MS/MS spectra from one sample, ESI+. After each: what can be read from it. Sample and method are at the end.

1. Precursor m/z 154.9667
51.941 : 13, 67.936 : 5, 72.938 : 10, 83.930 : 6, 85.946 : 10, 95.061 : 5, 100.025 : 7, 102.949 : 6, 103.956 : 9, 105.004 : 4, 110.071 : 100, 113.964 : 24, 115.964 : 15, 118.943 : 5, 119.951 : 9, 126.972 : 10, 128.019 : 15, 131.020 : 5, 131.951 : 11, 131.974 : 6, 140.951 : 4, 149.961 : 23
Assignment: Reads as inorganic or metal-containing ion. A better scan would help confirm this. Confidence 0.78. RT = 0.2 min

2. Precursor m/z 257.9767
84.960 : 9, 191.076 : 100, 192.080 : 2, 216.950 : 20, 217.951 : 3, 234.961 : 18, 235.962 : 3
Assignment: Reads as inorganic or metal-containing ion. Confidence 0.80. RT = 0.2 min

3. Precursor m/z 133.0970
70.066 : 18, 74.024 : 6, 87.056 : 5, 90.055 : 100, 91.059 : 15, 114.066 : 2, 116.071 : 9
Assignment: Ion C5H13N2O2+, likely [M+H]+ of C5H12N2O2; structure open. Confidence 0.77. RT = 0.2 min.
Peak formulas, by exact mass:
  70.066 = C4H8N+ (CH5NO2 lost)
  74.024 = C2H4NO2+ (C3H9N lost)
  87.056 = C3H7N2O+ (C2H6O lost)
  90.055 = C3H8NO2+ (C2H5N lost)
  116.071 = C5H10NO2+ (NH3 lost)

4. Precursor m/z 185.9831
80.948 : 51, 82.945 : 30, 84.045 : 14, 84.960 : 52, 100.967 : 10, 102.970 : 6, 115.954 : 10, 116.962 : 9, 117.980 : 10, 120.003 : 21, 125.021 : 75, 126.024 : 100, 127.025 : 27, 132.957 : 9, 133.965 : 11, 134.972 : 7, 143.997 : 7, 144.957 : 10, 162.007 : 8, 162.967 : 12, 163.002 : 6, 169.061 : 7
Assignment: Reads as inorganic or metal-containing ion. Confidence 0.80. RT = 0.2 min

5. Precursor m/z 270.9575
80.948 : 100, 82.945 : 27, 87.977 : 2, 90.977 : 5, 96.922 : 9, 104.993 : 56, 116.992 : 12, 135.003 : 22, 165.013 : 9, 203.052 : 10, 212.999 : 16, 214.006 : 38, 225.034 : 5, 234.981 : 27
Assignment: Reads as inorganic or metal-containing ion. A better scan would help confirm this. Confidence 0.78. RT = 0.3 min

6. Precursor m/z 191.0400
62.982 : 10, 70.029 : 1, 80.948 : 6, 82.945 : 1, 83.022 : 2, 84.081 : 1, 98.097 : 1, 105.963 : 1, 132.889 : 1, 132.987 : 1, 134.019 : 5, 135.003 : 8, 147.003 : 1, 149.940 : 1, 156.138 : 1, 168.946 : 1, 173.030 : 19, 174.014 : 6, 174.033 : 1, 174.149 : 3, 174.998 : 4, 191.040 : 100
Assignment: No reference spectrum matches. No formula scored well. Precursor loses NH3 to 174.014, H2O to 173.030. RT = 0.3 min

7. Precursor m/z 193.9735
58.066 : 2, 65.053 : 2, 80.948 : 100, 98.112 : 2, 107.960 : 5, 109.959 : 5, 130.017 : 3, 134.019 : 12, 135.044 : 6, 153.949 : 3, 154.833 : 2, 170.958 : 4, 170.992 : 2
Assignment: Reads as inorganic or metal-containing ion. Confidence 0.80. RT = 0.2 min

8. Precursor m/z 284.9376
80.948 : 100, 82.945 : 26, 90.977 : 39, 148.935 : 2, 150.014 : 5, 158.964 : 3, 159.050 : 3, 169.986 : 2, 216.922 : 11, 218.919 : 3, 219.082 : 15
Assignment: Reads as inorganic or metal-containing ion. Confidence 0.80. RT = 0.2 min

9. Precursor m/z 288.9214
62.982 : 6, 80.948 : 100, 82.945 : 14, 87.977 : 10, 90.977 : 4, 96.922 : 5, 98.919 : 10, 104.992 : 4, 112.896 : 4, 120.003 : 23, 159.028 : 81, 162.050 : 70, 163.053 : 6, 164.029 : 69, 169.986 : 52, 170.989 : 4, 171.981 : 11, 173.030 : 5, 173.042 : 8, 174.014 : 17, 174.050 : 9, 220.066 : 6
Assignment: Reads as inorganic or metal-containing ion. A better scan would help confirm this. Confidence 0.78. RT = 0.2 min

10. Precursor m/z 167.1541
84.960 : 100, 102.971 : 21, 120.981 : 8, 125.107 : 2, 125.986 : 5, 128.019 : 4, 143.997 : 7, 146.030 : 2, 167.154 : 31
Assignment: Best ion formula, uncertain: C10H19N2+. The call may need more than this one scan. Some main peaks are unassigned, so the spectrum may be mixed. RT = 0.2 min

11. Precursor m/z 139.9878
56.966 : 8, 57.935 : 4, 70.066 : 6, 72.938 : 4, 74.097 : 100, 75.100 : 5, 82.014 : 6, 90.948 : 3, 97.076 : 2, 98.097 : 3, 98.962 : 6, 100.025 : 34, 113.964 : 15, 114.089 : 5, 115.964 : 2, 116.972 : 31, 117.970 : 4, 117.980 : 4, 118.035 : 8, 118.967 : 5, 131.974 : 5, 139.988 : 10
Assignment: Reads as inorganic or metal-containing ion. A better scan would help confirm this. Confidence 0.78. RT = 0.2 min

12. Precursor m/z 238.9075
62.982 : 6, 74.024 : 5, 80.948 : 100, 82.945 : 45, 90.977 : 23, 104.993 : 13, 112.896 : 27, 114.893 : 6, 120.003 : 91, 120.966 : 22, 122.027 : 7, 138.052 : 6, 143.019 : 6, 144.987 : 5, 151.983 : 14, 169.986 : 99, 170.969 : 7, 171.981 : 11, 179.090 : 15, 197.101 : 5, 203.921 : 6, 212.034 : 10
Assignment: Reads as inorganic or metal-containing ion. Confidence 0.65. RT = 0.2 min

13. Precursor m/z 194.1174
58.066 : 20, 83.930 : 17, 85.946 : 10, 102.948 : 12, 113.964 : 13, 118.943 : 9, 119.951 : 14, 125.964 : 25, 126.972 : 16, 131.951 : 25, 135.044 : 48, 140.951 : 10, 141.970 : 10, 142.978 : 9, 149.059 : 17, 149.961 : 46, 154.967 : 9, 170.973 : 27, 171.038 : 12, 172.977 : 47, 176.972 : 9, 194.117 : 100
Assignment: Ion formula C11H16NO2+; adduct and structure open. A better scan would help confirm this. Some main peaks are unassigned, so the spectrum may be mixed. RT = 0.2 min

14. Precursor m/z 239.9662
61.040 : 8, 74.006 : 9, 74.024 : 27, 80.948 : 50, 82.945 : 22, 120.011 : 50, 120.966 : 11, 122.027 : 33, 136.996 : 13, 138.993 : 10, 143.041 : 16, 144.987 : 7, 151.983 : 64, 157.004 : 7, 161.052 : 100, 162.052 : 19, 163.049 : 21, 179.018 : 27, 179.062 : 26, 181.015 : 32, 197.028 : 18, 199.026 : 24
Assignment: Reads as inorganic or metal-containing ion. A better scan would help confirm this. Confidence 0.78. RT = 0.2 min

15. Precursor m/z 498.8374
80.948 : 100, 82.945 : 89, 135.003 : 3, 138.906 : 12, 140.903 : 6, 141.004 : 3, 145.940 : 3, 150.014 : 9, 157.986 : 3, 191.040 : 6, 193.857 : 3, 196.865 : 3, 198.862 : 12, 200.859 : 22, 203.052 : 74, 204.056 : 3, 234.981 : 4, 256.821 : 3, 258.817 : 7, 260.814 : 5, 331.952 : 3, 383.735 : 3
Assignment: Reads as inorganic or metal-containing ion. Confidence 0.80. RT = 0.3 min

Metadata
Species: Homo sapiens
Mass spectrometer: Q Exactive
Material: blood plasma
Dataset: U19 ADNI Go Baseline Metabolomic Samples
Tags: plasma
MassIVE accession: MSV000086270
